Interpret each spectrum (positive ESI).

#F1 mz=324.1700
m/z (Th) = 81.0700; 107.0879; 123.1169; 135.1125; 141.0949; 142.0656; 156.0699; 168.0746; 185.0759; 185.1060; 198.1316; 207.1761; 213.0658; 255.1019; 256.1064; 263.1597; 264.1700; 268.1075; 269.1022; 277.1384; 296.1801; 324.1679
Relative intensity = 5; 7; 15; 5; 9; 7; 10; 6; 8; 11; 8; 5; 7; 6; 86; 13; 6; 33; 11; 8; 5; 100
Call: C19H22N3O2+; most likely C19H21N3O2 as [M+H]+. No structure assigned. Estimated probability 0.90. Eluted at 311 s.
Possible structures for C19H21N3O2 [M+H]+ (probability): neoechinulin A, C=CC(C)(C)c1[nH]c2ccccc2c1C=C1NC(=O)C(C)NC1=O, p=0.15; not listed, p=0.85
Assigned peaks: 81.0700 C6H9+; 123.1169 C9H15+; 135.1125 C5H15N2O2+; 168.0746 C7H10N3O2+; 185.1060 C12H13N2+; 213.0658 C12H9N2O2+; 256.1064 C14H14N3O2+ (loss of C5H8); 268.1075 C15H14N3O2+ (loss of C4H8); 324.1679 C19H22N3O2+ precursor

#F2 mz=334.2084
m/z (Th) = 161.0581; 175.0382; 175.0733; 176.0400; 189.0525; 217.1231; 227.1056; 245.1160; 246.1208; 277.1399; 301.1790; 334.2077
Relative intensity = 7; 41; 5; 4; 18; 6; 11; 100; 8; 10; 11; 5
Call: C20H29O4+; most likely C20H28O4 as [M+H]+. No structure assigned. The selected precursor is its M+1 isotope peak. Estimated probability 0.83. Eluted at 314 s.

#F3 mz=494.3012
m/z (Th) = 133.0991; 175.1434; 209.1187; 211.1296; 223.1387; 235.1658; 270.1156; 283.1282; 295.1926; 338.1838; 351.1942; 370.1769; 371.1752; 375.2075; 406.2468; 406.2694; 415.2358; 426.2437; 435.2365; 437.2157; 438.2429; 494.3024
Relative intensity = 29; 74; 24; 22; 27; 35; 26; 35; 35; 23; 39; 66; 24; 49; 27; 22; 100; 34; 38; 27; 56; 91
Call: No annotation. Eluted at 320 s.

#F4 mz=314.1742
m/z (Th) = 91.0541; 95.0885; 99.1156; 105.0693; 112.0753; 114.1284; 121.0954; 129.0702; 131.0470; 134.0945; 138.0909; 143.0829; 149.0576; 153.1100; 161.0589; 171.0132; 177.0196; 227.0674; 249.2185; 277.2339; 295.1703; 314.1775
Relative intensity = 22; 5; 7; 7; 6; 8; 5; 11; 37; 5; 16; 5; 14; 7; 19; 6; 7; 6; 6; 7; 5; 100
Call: Low-mass fragments fit 129.0702 C10H9+, 121.0954 C4H13N2O2+, 105.0693 C8H9+, 99.1156 C7H15+, 91.0541 C7H7+. Often a marker: 91.0541 (benzyl or tropylium); isomers are possible. Eluted at 321 s.

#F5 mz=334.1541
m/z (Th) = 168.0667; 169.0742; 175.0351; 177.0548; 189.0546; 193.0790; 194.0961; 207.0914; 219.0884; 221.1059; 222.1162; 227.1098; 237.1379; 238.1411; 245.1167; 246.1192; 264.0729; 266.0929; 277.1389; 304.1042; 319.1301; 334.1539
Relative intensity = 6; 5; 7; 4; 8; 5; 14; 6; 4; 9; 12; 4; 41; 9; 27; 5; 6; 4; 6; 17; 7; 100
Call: Best ion formula, uncertain: C20H20N3O2+. Estimated probability 0.65. Eluted at 325 s.
Assigned peaks: 168.0667 C11H8N2+•; 169.0742 C11H9N2+; 194.0961 C14H12N+; 207.0914 C14H11N2+; 221.1059 C15H13N2+; 237.1379 C16H17N2+ (loss of C4H3NO2); 245.1167 C18H15N+•; 266.0929 C15H12N3O2+ (loss of C5H8); 304.1042 C18H14N3O2+ (loss of C2H6); 319.1301 C19H17N3O2+•; 334.1539 C20H20N3O2+ precursor

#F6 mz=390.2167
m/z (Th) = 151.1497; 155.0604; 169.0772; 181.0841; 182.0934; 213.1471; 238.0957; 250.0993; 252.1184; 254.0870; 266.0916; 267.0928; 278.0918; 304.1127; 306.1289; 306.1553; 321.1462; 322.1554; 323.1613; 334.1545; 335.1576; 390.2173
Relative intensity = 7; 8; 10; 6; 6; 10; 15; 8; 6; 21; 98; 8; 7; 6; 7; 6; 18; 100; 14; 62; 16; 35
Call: C24H28N3O2+; most likely C24H27N3O2 as [M+H]+. No structure assigned. Class: Indoles and derivatives. Estimated probability 0.93. Eluted at 343 s.
Possible structures for C24H27N3O2 [M+H]+ (probability): C=CC(C)(C)c1[nH]c2c(CC=C(C)C)cccc2c1C=c1nc(O)c(=C)[nH]c1=O, p=0.11; C=CC(C)(C)c1[nH]c2cc(CC=C(C)C)ccc2c1C=c1nc(O)c(=C)nc1O, p=0.10; C=CC(C)(C)c1[nH]c2ccc(CC=C(C)C)cc2c1C=c1nc(O)c(=C)[nH]c1=O, p=0.07; not listed, p=0.72
Assigned peaks: 155.0604 C10H7N2+; 238.0957 C14H12N3O+; 266.0916 C15H12N3O2+; 278.0918 C16H12N3O2+; 321.1462 C19H19N3O2+•; 334.1545 C20H20N3O2+ (loss of C4H8); 390.2173 C24H28N3O2+ precursor

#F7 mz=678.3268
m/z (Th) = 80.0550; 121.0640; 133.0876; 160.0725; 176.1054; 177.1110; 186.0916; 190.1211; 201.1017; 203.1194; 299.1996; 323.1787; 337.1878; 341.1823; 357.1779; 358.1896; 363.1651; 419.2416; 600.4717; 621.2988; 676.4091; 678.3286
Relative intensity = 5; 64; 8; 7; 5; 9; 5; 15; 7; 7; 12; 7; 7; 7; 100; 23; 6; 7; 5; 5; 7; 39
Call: Best ion formula, uncertain: C39H44N5O6+. Estimated probability 0.59. Eluted at 346 s.
Assigned peaks: 121.0640 C8H9O+; 176.1054 C11H14NO+; 186.0916 C12H12NO+; 190.1211 C12H16NO+; 201.1017 C12H13N2O+; 299.1996 C20H27O2+; 323.1787 C25H23+; 357.1779 C20H25N2O4+; 358.1896 C23H24N3O+; 363.1651 C17H23N4O5+; 678.3286 C39H44N5O6+ precursor

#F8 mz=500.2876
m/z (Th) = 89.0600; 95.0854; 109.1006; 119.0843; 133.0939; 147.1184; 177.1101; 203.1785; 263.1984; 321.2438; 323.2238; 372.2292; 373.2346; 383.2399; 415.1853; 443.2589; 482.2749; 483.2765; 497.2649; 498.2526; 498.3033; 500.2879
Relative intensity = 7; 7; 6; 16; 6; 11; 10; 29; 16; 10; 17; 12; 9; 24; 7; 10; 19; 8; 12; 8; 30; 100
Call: Neutral losses: H2O to 482.2749. Low-mass fragments fit 109.1006 C8H13+, 95.0854 C7H11+, 89.0600 C4H9O2+. Often a marker: 89.0600 (polyethylene glycol unit); isomers are possible. Eluted at 349 s.

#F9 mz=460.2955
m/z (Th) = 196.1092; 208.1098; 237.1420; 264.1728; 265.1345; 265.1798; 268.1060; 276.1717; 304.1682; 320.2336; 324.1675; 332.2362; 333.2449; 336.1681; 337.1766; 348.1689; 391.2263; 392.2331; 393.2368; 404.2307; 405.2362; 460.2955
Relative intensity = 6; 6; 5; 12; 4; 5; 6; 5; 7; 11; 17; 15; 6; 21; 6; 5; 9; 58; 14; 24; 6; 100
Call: C29H38N3O2+; most likely C29H37N3O2 as [M+H]+. No structure assigned. Estimated probability 0.89. Eluted at 349 s.
Possible structures for C29H37N3O2 [M+H]+ (probability): C=CC(C)(C)c1[nH]c2c(C=CC(=C)C)cc(CC=C(C)C)cc2c1CC1N=C(O)C(C)N=C1O (in silico), p=0.07; C=CC(C)(C)c1[nH]c2c(C=CC(=C)C)c(CC=C(C)C)ccc2c1CC1NC(=O)C(C)NC1=O (in silico), p=0.05; C=CC(C)(C)c1[nH]c2ccc(C=CC(=C)C)c(CC=C(C)C)c2c1CC1NC(=O)C(C)NC1=O (in silico), p=0.03; not listed, p=0.85
Assigned peaks: 208.1098 C15H14N+; 264.1728 C19H22N+; 268.1060 C15H14N3O2+; 276.1717 C20H22N+; 304.1682 C21H22NO+; 324.1675 C19H22N3O2+; 332.2362 C24H30N+; 333.2449 C24H31N+•; 336.1681 C20H22N3O2+; 337.1766 C20H23N3O2+•; 348.1689 C21H22N3O2+; 391.2263 C29H29N+•; 404.2307 C25H30N3O2+ (loss of C4H8); 460.2955 C29H38N3O2+ precursor

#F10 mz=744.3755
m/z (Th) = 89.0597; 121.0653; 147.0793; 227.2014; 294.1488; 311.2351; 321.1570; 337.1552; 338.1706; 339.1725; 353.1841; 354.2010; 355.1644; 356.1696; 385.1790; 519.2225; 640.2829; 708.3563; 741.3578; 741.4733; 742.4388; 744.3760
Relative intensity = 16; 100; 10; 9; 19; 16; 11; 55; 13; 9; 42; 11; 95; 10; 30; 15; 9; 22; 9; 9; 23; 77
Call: Low-mass fragments fit 121.0653 C8H9O+, 89.0597 C4H9O2+. Often a marker: 89.0597 (polyethylene glycol unit); isomers are possible. Formula candidates: C34H59NNaO15+ 0.09. Eluted at 358 s.

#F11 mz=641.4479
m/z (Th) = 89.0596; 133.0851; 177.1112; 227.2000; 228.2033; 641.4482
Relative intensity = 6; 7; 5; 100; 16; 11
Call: [M+H]+ of C32H64O12; probably CCCCCCCCCCCC(=O)OCCOCCOCCOCCOCCOCCOCCOCCOCCOCCO or a near isomer. Class: Fatty Acyls. Estimated probability 0.78. Eluted at 373 s.
Possible structures for C32H64O12 [M+H]+ (probability): CCCCCCCCCCCC(=O)OCCOCCOCCOCCOCCOCCOCCOCCOCCOCCO, p=0.78; not listed, p=0.22
Assigned peaks: 89.0596 C4H9O2+; 133.0851 C6H13O3+; 177.1112 C8H17O4+; 227.2000 C14H27O2+; 641.4482 C32H65O12+ precursor

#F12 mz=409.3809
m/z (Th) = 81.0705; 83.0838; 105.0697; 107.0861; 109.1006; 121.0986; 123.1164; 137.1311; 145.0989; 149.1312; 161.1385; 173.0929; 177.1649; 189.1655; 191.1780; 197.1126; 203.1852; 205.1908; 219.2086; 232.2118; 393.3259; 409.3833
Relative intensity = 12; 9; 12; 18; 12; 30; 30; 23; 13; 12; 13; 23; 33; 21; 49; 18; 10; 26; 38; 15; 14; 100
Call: Best ion formula, uncertain: C30H49+. Eluted at 459 s.

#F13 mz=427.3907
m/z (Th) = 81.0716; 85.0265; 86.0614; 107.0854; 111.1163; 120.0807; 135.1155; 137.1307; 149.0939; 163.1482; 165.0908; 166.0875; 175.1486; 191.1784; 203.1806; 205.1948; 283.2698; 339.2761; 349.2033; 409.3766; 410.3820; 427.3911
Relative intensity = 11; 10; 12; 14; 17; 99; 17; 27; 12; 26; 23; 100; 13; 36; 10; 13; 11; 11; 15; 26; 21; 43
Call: Neutral losses: H2O to 409.3766. Low-mass fragments fit 163.1482 C12H19+, 135.1155 C10H15+, 120.0807 C8H10N+, 111.1163 C8H15+, 107.0854 C8H11+. Often a marker: 120.0807 (phenylalanine immonium); isomers are possible. Eluted at 459 s.

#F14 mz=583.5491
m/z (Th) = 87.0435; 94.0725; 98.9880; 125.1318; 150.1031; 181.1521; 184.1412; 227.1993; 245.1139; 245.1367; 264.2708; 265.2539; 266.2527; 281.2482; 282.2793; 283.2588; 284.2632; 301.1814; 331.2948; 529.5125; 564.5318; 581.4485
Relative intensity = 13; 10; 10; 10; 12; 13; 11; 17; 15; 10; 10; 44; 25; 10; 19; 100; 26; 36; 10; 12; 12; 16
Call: Best ion formula, uncertain: C36H72NO4+. The selected precursor is its M+1 isotope peak. Eluted at 574 s.

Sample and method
Organism or sample type: Homo sapiens
Instrument: maXis
Study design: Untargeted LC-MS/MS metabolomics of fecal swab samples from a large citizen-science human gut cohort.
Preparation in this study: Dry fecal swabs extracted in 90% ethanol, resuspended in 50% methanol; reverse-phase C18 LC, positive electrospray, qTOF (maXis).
Clinical group: healthy
Extract: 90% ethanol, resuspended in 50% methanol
Material: feces
Project: AmericanGut3K dataset
